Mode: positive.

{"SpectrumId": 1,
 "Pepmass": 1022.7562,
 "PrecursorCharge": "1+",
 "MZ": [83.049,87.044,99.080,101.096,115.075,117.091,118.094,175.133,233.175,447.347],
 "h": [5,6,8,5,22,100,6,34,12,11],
 "label": ["C5H7O+","C4H7O2+","C6H11O+","C6H13O+","C6H11O2+","C6H13O2+","","C9H19O3+","C12H25O4+","C28H47O4+"]}
Annotation: Tentatively CC(O)COC(C)COC(C)COC(C)COC(C)COC(C)COC(C)COC(C)COC(C)COC(C)COC(C)COC(C)COC(C)COC(C)COC(C)COC(C)COC(C)CO (C51H104O18, [M+NH4]+). Estimated probability 0.60. Retention 5.5 min.
Structure candidates for C51H104O18 [M+NH4]+, most likely first: CC(O)COC(C)COC(C)COC(C)COC(C)COC(C)COC(C)COC(C)COC(C)COC(C)COC(C)COC(C)COC(C)COC(C)COC(C)COC(C)COC(C)CO, p=60%; not listed, p=40%

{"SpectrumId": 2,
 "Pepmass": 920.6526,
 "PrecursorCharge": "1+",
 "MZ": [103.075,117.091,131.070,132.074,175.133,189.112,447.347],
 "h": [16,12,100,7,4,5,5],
 "label": ["C5H11O2+","C6H13O2+","C6H11O3+","","C9H19O3+","C9H17O4+","C28H47O4+"]}
Annotation: Tentative composition C45H94NO17+. Estimated probability 0.66. Retention 5.3 min.
Structure candidates for C45H90O17 [M+NH4]+, most likely first: CC(O)COC(C)COC(C)COC(C)COC(C)COC(C)COC(C)COC(C)COC(C)COC(C)COC(C)COC(C)COC(C)COC(C)COC(C)C(=O)O (in silico), p=12%; CC(O)COC(C)COC(C)COC(C)COC(C)COC(C)COC(C)COC(C)COC(C)COC(C)COC(C)COC(C)COC(C)COC(C)COCCC(=O)O, p=5%; not listed, p=83%

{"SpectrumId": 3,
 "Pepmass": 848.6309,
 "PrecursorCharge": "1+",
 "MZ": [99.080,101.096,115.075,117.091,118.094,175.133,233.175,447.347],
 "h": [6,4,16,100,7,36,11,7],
 "label": ["C6H11O+","C6H13O+","C6H11O2+","C6H13O2+","","C9H19O3+","C12H25O4+","C28H47O4+"]}
Annotation: [M+NH4]+ of C42H86O15, probably CC(O)COC(C)COC(C)COC(C)COC(C)COC(C)COC(C)COC(C)COC(C)COC(C)COC(C)COC(C)COC(C)COC(C)CO. Class: Organooxygen compounds. Estimated probability 0.78. Retention 5.2 min.
Structure candidates for C42H86O15 [M+NH4]+, most likely first: CC(O)COC(C)COC(C)COC(C)COC(C)COC(C)COC(C)COC(C)COC(C)COC(C)COC(C)COC(C)COC(C)COC(C)CO, p=78%; not listed, p=22%

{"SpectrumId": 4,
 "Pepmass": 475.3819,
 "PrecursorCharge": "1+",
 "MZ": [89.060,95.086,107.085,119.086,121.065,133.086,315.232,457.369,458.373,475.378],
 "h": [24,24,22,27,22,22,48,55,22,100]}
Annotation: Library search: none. No confident formula. Fragments with one fitting formula: 133.086 C6H13O3+, 121.065 C8H9O+, 119.086 C9H11+, 107.085 C8H11+, 95.086 C7H11+, 89.060 C4H9O2+. Often a marker: 133.086 (polyethylene glycol unit), 89.060 (polyethylene glycol unit); isomers are possible. Retention 5.0 min.

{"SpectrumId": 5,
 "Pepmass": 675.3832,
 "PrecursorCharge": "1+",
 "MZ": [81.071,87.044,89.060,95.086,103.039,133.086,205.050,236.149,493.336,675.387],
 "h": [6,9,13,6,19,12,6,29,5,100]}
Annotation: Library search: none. No confident formula. Fragments with one fitting formula: 133.086 C6H13O3+, 103.039 C4H7O3+, 95.086 C7H11+, 89.060 C4H9O2+, 87.044 C4H7O2+. Often a marker: 133.086 (polyethylene glycol unit), 89.060 (polyethylene glycol unit); isomers are possible. Retention 5.0 min.

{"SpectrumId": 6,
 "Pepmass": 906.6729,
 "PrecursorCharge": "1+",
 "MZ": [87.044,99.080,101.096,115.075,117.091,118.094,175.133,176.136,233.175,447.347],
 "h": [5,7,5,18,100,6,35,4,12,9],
 "label": ["C4H7O2+","C6H11O+","C6H13O+","C6H11O2+","C6H13O2+","","C9H19O3+","","C12H25O4+","C28H47O4+"]}
Annotation: [M+NH4]+ of C45H92O16, probably CC(O)COC(C)COC(C)COC(C)COC(C)COC(C)COC(C)COC(C)COC(C)COC(C)COC(C)COC(C)COC(C)COC(C)COC(C)CO. Class: Organooxygen compounds. Estimated probability 0.77. Retention 5.3 min.
Structure candidates for C45H92O16 [M+NH4]+, most likely first: CC(O)COC(C)COC(C)COC(C)COC(C)COC(C)COC(C)COC(C)COC(C)COC(C)COC(C)COC(C)COC(C)COC(C)COC(C)CO, p=77%; not listed, p=23%

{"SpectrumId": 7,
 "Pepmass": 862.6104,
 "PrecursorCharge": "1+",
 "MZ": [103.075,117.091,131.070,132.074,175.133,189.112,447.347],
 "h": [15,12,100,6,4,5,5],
 "label": ["C5H11O2+","C6H13O2+","C6H11O3+","","C9H19O3+","C9H17O4+","C28H47O4+"]}
Annotation: Tentative composition C42H88NO16+. Estimated probability 0.57. Retention 5.2 min.
Structure candidates for C42H84O16 [M+NH4]+, most likely first: CC(O)COC(C)COC(C)COC(C)COC(C)COC(C)COC(C)COC(C)COC(C)COC(C)COC(C)COC(C)COC(C)COC(C)C(=O)O (in silico), p=8%; CC(O)COC(C)COC(C)COC(C)COC(C)COC(C)COC(C)COC(C)COC(C)COC(C)COC(C)COC(C)COC(C)COCCC(=O)O, p=5%; not listed, p=87%

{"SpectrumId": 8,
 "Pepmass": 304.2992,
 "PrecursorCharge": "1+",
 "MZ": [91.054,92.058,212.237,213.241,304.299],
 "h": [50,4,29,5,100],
 "label": ["C7H7+","","C14H30N+ (C7H8 lost)","","precursor"]}
Annotation: [M]+ of C21H38N; probably Benzododecinium, CCCCCCCCCCCC[N+](C)(C)Cc1ccccc1 or a near isomer. Class: Benzene and substituted derivatives. Estimated probability 0.80. Retention 5.2 min.
Structure candidates for C21H38N [M]+, most likely first: Benzododecinium, CCCCCCCCCCCC[N+](C)(C)Cc1ccccc1, p=80%; not listed, p=20%

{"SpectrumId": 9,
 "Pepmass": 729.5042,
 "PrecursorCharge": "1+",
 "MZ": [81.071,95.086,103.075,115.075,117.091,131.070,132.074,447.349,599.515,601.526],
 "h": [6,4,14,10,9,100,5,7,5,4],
 "label": ["C6H9+","C7H11+","C5H11O2+","C6H11O2+","C6H13O2+","C6H11O3+","","","",""]}
Annotation: C36H73O14+; most likely C36H72O14 as [M+H]+. No structure assigned. A better scan would help confirm this. Estimated probability 0.73. Retention 4.9 min.
Structure candidates for C36H72O14 [M+H]+, most likely first: CC(O)COC(C)COC(C)COC(C)COC(C)COC(C)COC(C)COC(C)COC(C)COC(C)COC(C)COCCC(=O)O, p=6%; CC(O)COC(C)COC(C)COC(C)COC(C)COC(C)COC(C)COC(C)COC(C)COC(C)COC(C)COC(C)C(=O)O (in silico), p=4%; not listed, p=90%

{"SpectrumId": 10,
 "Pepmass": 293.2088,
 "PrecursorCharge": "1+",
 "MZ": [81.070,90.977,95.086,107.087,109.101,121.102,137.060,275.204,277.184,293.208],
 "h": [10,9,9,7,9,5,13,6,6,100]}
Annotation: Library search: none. No confident formula. Fragments with one fitting formula: 109.101 C8H13+, 95.086 C7H11+, 81.070 C6H9+. Retention 5.0 min.

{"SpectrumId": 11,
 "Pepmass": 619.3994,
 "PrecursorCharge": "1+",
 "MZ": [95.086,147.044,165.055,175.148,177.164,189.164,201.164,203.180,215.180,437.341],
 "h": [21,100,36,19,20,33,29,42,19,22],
 "label": ["C7H11+","C9H7O2+","C9H9O3+","C13H19+","C13H21+","C14H21+","C15H21+","C15H23+","C16H23+","C30H45O2+"]}
Annotation: [M+H]+ of C39H54O6; a weak lead is 3-O-cis-Coumaroylmaslinic acid, CC1(C)CCC2(C(=O)O)CCC3(C)C(=CCC4C5(C)CC(O)C(OC(=O)C=Cc6ccc(O)cc6)C(C)(C)C5CCC43C)C2C1 or something close to it. Class: Prenol lipids. Estimated probability 0.52. Retention 5.5 min.
Structure candidates for C39H54O6 [M+H]+, most likely first: 3-O-cis-Coumaroylmaslinic acid, CC1(C)CCC2(C(=O)O)CCC3(C)C(=CCC4C5(C)CC(O)C(OC(=O)C=Cc6ccc(O)cc6)C(C)(C)C5CCC43C)C2C1, p=17%; CC1CCC2(C(=O)O)CCC3(C)C(=CCC4C5(C)CC(O)C(OC(=O)C=Cc6ccc(O)cc6)C(C)(C)C5CCC43C)C2C1C, p=9%; not listed, p=74%

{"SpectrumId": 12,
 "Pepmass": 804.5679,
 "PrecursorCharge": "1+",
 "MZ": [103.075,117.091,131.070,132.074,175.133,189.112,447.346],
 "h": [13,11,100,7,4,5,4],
 "label": ["C5H11O2+","C6H13O2+","C6H11O3+","","C9H19O3+","C9H17O4+",""]}
Annotation: C39H82NO15+; most likely C39H78O15 as [M+NH4]+. No structure assigned. Estimated probability 0.77. Retention 5.0 min.
Structure candidates for C39H78O15 [M+NH4]+, most likely first: CC(O)COC(C)COC(C)COC(C)COC(C)COC(C)COC(C)COC(C)COC(C)COC(C)COC(C)COC(C)COC(C)C(=O)O (in silico), p=7%; CC(O)COC(C)COC(C)COC(C)COC(C)COC(C)COC(C)COC(C)COC(C)COC(C)COC(C)COC(C)COCCC(=O)O, p=6%; not listed, p=87%

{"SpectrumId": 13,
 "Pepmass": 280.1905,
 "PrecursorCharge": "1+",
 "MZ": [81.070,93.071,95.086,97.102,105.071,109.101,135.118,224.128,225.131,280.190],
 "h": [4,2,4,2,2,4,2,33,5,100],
 "label": ["C6H9+","C7H9+","C7H11+","C7H13+","","C8H13+","","C12H18NO3+ (C4H8 lost)","","precursor"]}
Annotation: The ion is C16H26NO3+. A better scan would help confirm this. Estimated probability 0.97. Retention 5.2 min.

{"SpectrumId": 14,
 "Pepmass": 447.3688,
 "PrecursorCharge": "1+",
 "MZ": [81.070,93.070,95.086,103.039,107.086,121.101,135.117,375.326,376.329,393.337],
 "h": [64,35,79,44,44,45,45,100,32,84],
 "label": ["C6H9+","C7H9+","C7H11+","C4H7O3+","C8H11+","C9H13+","C10H15+","C25H43O2+ (H8O4 lost)","","C25H45O3+ (3 H2O lost)"]}
Annotation: C25H51O6+; most likely C25H50O6 as [M+H]+. No structure assigned. Estimated probability 0.87. Retention 5.0 min.

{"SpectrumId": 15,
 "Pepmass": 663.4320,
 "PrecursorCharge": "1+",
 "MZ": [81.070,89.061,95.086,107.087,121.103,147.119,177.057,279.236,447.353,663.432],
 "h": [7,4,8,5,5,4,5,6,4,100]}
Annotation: Tentative composition C32H64NaO12+. Another ion of the same compound would help confirm this. Retention 5.1 min.

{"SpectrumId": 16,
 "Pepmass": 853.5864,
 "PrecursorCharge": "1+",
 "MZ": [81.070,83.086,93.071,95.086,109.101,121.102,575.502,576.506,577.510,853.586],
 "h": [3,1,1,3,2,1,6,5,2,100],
 "label": ["C6H9+","C6H11+","C7H9+","C7H11+","C8H13+","","","","","precursor"]}
Annotation: The ion is C42H86NaO15+. Class: Organooxygen compounds. Another ion of the same compound would help confirm this. Estimated probability 0.93. Retention 5.2 min.

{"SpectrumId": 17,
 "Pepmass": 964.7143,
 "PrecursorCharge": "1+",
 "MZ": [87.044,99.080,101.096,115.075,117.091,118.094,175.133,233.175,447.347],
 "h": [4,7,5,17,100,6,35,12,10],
 "label": ["C4H7O2+","C6H11O+","C6H13O+","C6H11O2+","C6H13O2+","","C9H19O3+","C12H25O4+","C28H47O4+"]}
Annotation: Tentatively CC(O)COC(C)COC(C)COC(C)COC(C)COC(C)COC(C)COC(C)COC(C)COC(C)COC(C)COC(C)COC(C)COC(C)COC(C)COC(C)CO (C48H98O17, [M+NH4]+). Class: Organooxygen compounds. Estimated probability 0.68. Retention 5.4 min.
Structure candidates for C48H98O17 [M+NH4]+, most likely first: CC(O)COC(C)COC(C)COC(C)COC(C)COC(C)COC(C)COC(C)COC(C)COC(C)COC(C)COC(C)COC(C)COC(C)COC(C)COC(C)CO, p=68%; OCCCOCCCOCCCOCCCOCCCOCCCOCCCOCCCOCCCOCCCOCCCOCCCOCCCOCCCOCCCOCCCO, p=9%; not listed, p=23%

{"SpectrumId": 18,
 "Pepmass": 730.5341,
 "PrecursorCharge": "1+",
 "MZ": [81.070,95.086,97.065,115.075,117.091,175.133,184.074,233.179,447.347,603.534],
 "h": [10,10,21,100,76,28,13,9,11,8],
 "label": ["C6H9+","C7H11+","C6H9O+","C6H11O2+","C6H13O2+","C9H19O3+","C9H12O4+•","","",""]}
Annotation: C36H76NO13+; most likely C36H72O13 as [M+NH4]+. No structure assigned. Estimated probability 0.74. Retention 5.0 min.
Structure candidates for C36H72O13 [M+NH4]+, most likely first: CC(O)COC(C)COC(C)COC(C)COC(C)COC(C)COC(C)COC(C)COC(C)COC(C)COC(C)COCC1CO1 (in silico), p=11%; not listed, p=89%

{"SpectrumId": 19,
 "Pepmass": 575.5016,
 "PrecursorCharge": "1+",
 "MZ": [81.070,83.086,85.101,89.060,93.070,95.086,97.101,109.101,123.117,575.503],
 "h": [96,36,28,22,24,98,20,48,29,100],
 "label": ["C6H9+","C6H11+","C6H13+","","C7H9+","C7H11+","C7H13+","C8H13+","C9H15+","precursor"]}
Annotation: Tentative composition C37H67O4+. The call may need more than this one scan. Estimated probability 0.53. Retention 5.3 min.

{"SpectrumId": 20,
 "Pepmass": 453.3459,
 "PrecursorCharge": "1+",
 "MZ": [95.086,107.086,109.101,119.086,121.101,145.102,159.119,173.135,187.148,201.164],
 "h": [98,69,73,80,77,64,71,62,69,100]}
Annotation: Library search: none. No confident formula. Fragments with one fitting formula: 145.102 C11H13+, 121.101 C9H13+, 119.086 C9H11+, 109.101 C8H13+, 107.086 C8H11+, 95.086 C7H11+. Retention 5.0 min.

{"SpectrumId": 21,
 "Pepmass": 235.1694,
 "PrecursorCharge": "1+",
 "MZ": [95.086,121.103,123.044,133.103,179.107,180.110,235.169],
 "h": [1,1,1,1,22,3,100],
 "label": ["C7H11+","","C7H7O2+","","C11H15O2+ (C4H8 lost)","","precursor"]}
Annotation: C15H23O2+; most likely C15H22O2 as [M+H]+. No structure assigned. A better scan would help confirm this. Estimated probability 0.93. Retention 5.2 min.
Structure candidates for C15H22O2 [M+H]+, most likely first: 3,5-Ditert-butyl-4-hydroxybenzaldehyde, CC(C)(C)c1cc(C=O)cc(C(C)(C)C)c1O, p=40%; 3,5-Di-tert-butylsalicylaldehyde, CC(C)(C)c1cc(C=O)c(O)c(C(C)(C)C)c1, p=9%; Valerenic acid, CC(=CC1CCC(C)C2CCC(C)=C12)C(=O)O, p=9%; 3,5-Di-tert-butylbenzoic acid, CC(C)(C)c1cc(C(=O)O)cc(C(C)(C)C)c1, p=3%; not listed, p=39%

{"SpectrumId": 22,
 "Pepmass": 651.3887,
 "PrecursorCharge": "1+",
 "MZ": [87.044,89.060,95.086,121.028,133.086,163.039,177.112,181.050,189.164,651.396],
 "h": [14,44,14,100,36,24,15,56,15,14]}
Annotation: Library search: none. Candidate ion formulas, none certain: C39H55O8+ 0.24. Fragments with one fitting formula: 133.086 C6H13O3+, 95.086 C7H11+, 89.060 C4H9O2+, 87.044 C4H7O2+. Often a marker: 133.086 (polyethylene glycol unit), 89.060 (polyethylene glycol unit); isomers are possible. Retention 5.1 min.

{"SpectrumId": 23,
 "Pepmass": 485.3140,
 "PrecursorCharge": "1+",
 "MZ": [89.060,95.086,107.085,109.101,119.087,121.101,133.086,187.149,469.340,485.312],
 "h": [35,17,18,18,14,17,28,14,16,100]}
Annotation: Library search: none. No confident formula. Fragments with one fitting formula: 133.086 C6H13O3+, 121.101 C9H13+, 109.101 C8H13+, 107.085 C8H11+, 95.086 C7H11+, 89.060 C4H9O2+. Often a marker: 133.086 (polyethylene glycol unit), 89.060 (polyethylene glycol unit); isomers are possible. Retention 5.0 min.

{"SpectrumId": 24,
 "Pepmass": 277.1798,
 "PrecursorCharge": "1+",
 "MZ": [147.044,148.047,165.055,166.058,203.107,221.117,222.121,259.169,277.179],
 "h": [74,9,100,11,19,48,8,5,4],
 "label": ["C9H7O2+","","C9H9O3+","","C13H15O2+ (C4H10O lost)","C13H17O3+ (C4H8 lost)","","C17H23O2+ (H2O lost)","precursor"]}
Annotation: Tentatively 3,5-Di-tert-butyl-4-hydroxycinnamic acid, (E)-, CC(C)(C)c1cc(C=CC(=O)O)cc(C(C)(C)C)c1O (C17H24O3, [M+H]+). Class: Cinnamic acids and derivatives. Estimated probability 0.69. Retention 5.1 min.
Structure candidates for C17H24O3 [M+H]+, most likely first: 3,5-Di-tert-butyl-4-hydroxycinnamic acid, (E)-, CC(C)(C)c1cc(C=CC(=O)O)cc(C(C)(C)C)c1O, p=69%; 6,8-ditert-butyl-2-hydroxy-2,3-dihydrochromen-4-one, CC(C)(C)c1cc2c(c(C(C)(C)C)c1)OC(O)CC2=O, p=4%; not listed, p=27%

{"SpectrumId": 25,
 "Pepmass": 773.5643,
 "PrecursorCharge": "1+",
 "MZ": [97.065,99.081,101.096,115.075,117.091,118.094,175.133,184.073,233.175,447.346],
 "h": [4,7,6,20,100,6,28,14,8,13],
 "label": ["C6H9O+","C6H11O+","C6H13O+","C6H11O2+","C6H13O2+","","C9H19O3+","C9H12O4+•","C12H25O4+",""]}
Annotation: Tentatively CC(O)COC(C)COC(C)COC(C)COC(C)COC(C)COC(C)COC(C)COC(C)COC(C)COC(C)COC(C)COC(C)CO (C39H80O14, [M+H]+). Class: Organooxygen compounds. Estimated probability 0.64. Retention 5.1 min.
Structure candidates for C39H80O14 [M+H]+, most likely first: CC(O)COC(C)COC(C)COC(C)COC(C)COC(C)COC(C)COC(C)COC(C)COC(C)COC(C)COC(C)COC(C)CO, p=64%; not listed, p=36%

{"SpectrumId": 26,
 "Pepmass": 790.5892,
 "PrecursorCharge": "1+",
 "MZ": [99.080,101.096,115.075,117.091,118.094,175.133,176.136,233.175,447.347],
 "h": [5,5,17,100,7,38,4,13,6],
 "label": ["C6H11O+","C6H13O+","C6H11O2+","C6H13O2+","","C9H19O3+","","C12H25O4+",""]}
Annotation: [M+NH4]+ of C39H80O14, probably CC(O)COC(C)COC(C)COC(C)COC(C)COC(C)COC(C)COC(C)COC(C)COC(C)COC(C)COC(C)COC(C)CO. Class: Organooxygen compounds. Estimated probability 0.76. Retention 5.1 min.
Structure candidates for C39H80O14 [M+NH4]+, most likely first: CC(O)COC(C)COC(C)COC(C)COC(C)COC(C)COC(C)COC(C)COC(C)COC(C)COC(C)COC(C)COC(C)CO, p=76%; not listed, p=24%

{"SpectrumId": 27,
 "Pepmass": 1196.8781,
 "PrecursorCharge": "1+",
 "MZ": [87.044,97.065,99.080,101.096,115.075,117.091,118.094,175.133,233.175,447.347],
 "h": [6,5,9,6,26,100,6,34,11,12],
 "label": ["C4H7O2+","C6H9O+","C6H11O+","C6H13O+","C6H11O2+","C6H13O2+","","C9H19O3+","C12H25O4+","C28H47O4+"]}
Annotation: Tentatively CC(O)COC(C)COC(C)COC(C)COC(C)COC(C)COC(C)COC(C)COC(C)COC(C)COC(C)COC(C)COC(C)COC(C)COC(C)COC(C)COC(C)COC(C)COC(C)COC(C)CO (C60H122O21, [M+NH4]+). Estimated probability 0.66. Retention 5.7 min.
Structure candidates for C60H122O21 [M+NH4]+, most likely first: CC(O)COC(C)COC(C)COC(C)COC(C)COC(C)COC(C)COC(C)COC(C)COC(C)COC(C)COC(C)COC(C)COC(C)COC(C)COC(C)COC(C)COC(C)COC(C)COC(C)CO, p=66%; not listed, p=34%

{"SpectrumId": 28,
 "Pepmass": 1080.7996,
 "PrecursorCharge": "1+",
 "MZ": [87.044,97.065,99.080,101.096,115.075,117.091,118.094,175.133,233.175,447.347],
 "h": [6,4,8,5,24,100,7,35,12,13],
 "label": ["C4H7O2+","C6H9O+","C6H11O+","C6H13O+","C6H11O2+","C6H13O2+","","C9H19O3+","C12H25O4+","C28H47O4+"]}
Annotation: Tentatively CC(O)COC(C)COC(C)COC(C)COC(C)COC(C)COC(C)COC(C)COC(C)COC(C)COC(C)COC(C)COC(C)COC(C)COC(C)COC(C)COC(C)COC(C)CO (C54H110O19, [M+NH4]+). Class: Organooxygen compounds. Estimated probability 0.63. Retention 5.6 min.
Structure candidates for C54H110O19 [M+NH4]+, most likely first: CC(O)COC(C)COC(C)COC(C)COC(C)COC(C)COC(C)COC(C)COC(C)COC(C)COC(C)COC(C)COC(C)COC(C)COC(C)COC(C)COC(C)COC(C)CO, p=63%; not listed, p=37%

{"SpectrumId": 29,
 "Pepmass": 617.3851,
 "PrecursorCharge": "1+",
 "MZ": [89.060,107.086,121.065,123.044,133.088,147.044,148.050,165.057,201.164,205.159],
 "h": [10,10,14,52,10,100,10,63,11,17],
 "label": ["","C8H11+","C8H9O+","C7H7O2+","","C9H7O2+","","","C15H21+","C14H21O+"]}
Annotation: Tentative composition C39H53O6+. Estimated probability 0.81. Retention 5.0 min.

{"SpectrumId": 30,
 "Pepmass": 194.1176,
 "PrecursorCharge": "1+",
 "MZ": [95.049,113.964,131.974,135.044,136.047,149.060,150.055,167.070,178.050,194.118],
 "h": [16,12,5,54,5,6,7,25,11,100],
 "label": ["C6H7O+ (C5H9NO lost)","","","C8H7O2+ (C3H9N lost)","","C9H9O2+ (C2H7N lost)","C8H8NO2+ (C3H8 lost)","","","precursor"]}
Annotation: C11H16NO2+; most likely C11H15NO2 as [M+H]+. No structure assigned. Estimated probability 0.74. Retention 5.0 min.

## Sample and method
Species: Zea mays with Bacillus subtilis
Acquired on: Q-Exactive
Preparation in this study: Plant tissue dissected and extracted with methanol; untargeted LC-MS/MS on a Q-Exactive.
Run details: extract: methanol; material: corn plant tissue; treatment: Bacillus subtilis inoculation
Project: Corn-Bacillus Interaction V
Keywords: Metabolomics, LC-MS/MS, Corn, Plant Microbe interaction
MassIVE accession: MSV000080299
